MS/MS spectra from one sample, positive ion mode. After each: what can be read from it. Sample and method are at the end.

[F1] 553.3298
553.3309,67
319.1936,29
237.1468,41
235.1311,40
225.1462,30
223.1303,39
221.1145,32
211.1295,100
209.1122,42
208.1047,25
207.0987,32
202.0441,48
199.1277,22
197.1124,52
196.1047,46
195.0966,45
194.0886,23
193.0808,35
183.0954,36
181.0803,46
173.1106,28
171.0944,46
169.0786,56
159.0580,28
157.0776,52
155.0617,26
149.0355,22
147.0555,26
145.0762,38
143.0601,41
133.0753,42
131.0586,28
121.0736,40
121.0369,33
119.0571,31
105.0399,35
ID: Low-mass fragments fit 143.0601 C9H7N2+. Retention time: 6.9 min.

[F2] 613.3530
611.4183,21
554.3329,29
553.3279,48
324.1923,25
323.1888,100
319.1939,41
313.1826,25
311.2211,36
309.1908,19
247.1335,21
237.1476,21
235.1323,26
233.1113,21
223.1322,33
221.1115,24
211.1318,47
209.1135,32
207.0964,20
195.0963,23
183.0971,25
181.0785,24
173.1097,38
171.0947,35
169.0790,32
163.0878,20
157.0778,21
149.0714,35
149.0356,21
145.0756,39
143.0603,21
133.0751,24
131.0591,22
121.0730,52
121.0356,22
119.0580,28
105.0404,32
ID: Low-mass fragments fit 143.0603 C9H7N2+. Retention time: 6.9 min.

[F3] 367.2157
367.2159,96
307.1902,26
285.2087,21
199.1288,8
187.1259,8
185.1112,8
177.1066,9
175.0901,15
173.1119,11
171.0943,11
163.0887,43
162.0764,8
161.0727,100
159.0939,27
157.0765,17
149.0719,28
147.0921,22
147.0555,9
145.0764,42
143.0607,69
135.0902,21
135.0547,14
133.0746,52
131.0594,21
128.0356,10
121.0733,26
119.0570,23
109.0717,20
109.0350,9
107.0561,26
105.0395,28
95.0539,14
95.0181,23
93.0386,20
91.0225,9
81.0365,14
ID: Low-mass fragments fit 143.0607 C9H7N2+. Retention time: 6.9 min.

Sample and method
Organism or sample type: Sarcophyton glaucum
Mass spectrometer: maXis
Setting: KB Channel
Latitude and longitude as deposited: 7.31 N, 134.52 E
Strain: S. glaucum clade D
Extract: dichloromethane-methanol (1:1)
Method: C18 reverse phase, ESI positive, maXis
Material: soft coral crude extract
Data set: Sarcophyton coral samples from Palau
Tags: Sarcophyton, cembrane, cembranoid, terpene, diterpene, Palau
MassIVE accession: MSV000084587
